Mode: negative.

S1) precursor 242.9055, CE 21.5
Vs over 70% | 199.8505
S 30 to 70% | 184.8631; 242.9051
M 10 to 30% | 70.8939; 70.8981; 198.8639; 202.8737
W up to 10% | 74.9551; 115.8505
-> Likely inorganic or metal-containing ion. Observed at 603 s.

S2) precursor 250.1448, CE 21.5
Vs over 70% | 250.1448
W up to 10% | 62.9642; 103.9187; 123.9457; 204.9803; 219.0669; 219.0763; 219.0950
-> Likely inorganic or metal-containing ion. This scan alone may not settle the call. Observed at 603 s.

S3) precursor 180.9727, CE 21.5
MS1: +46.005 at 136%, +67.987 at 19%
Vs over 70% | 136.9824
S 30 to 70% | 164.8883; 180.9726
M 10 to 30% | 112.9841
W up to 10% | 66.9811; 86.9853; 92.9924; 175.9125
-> Likely inorganic or metal-containing ion. Observed at 607 s.

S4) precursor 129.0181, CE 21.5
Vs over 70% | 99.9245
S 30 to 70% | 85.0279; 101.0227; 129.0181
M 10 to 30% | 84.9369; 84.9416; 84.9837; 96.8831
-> Likely inorganic or metal-containing ion. The spectrum may be mixed. Observed at 608 s.

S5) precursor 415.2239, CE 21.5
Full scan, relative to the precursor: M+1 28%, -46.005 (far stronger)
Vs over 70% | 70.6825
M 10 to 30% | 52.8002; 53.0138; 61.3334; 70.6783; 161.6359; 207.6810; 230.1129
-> Tentative composition C23H31N2O5-. Another ion of the same compound would help confirm this. Some main peaks are unassigned, so the spectrum may be mixed. Observed at 612 s.

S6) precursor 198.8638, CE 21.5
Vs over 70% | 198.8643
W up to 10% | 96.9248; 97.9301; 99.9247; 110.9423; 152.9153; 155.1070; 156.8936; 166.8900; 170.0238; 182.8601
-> Likely inorganic or metal-containing ion. Observed at 602 s.

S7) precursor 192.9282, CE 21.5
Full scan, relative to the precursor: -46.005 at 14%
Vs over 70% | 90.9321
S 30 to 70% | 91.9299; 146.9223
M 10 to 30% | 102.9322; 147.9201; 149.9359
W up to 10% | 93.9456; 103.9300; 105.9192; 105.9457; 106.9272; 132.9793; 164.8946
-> Likely inorganic or metal-containing ion. Observed at 602 s.

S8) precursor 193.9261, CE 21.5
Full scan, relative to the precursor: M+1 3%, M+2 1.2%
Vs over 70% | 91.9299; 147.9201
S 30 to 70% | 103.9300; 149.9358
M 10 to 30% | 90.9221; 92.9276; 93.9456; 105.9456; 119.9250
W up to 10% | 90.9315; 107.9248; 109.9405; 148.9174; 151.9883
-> Likely inorganic or metal-containing ion. Observed at 602 s.

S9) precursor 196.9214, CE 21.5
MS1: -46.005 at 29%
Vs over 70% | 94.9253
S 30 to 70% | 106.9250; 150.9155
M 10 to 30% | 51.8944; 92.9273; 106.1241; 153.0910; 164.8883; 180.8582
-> Likely inorganic or metal-containing ion. Observed at 606 s.

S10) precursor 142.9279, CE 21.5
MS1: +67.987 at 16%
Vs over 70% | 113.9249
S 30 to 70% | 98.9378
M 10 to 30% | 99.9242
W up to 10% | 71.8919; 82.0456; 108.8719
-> Likely inorganic or metal-containing ion. Observed at 605 s.

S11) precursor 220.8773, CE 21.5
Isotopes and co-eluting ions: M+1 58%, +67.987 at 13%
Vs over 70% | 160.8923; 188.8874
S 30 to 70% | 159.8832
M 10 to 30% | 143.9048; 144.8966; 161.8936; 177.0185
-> Likely inorganic or metal-containing ion. Observed at 606 s.

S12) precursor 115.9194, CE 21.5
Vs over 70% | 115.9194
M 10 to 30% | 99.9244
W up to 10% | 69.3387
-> Likely inorganic or metal-containing ion. This scan alone may not settle the call. Observed at 605 s.

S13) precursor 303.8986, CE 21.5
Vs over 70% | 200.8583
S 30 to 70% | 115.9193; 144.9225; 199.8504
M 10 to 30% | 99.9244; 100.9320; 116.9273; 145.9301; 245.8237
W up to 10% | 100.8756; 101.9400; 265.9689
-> Likely inorganic or metal-containing ion. Observed at 602 s.

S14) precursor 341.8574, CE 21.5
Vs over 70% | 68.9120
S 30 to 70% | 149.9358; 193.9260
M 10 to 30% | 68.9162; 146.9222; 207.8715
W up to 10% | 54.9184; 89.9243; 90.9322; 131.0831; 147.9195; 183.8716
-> Likely inorganic or metal-containing ion. Observed at 604 s.

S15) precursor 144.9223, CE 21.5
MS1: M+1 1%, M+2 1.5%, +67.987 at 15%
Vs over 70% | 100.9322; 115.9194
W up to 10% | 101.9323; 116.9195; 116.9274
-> Likely inorganic or metal-containing ion. Observed at 602 s.

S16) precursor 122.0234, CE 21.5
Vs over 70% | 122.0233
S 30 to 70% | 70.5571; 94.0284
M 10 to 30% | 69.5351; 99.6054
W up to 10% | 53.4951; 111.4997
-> Likely inorganic or metal-containing ion. This scan alone may not settle the call. Observed at 611 s.

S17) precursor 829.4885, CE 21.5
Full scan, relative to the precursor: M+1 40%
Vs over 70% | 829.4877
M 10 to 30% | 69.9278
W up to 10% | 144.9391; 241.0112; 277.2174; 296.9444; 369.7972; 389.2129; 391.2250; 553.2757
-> Tentative composition C43H74O13P-. This scan alone may not settle the call. Observed at 614 s.

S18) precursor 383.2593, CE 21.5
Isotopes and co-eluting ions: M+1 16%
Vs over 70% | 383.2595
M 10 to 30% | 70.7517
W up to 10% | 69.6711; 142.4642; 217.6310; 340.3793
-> Composition C25H35O3-; not identified further. This scan alone may not settle the call. Observed at 607 s.

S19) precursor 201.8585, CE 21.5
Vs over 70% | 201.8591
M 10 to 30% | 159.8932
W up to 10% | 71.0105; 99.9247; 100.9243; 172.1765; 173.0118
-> Likely inorganic or metal-containing ion. Observed at 611 s.

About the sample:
Species: Solanum lycopersicum
Instrument: Thermo Q Exactive Plus Orbitrap
Sample: extract: isopropanol/chloroform/methanol lipid extraction; method: C30 reversed phase, negative mode; treatment: control (no waterlogging); strain: Moneymaker; material: roots
Title: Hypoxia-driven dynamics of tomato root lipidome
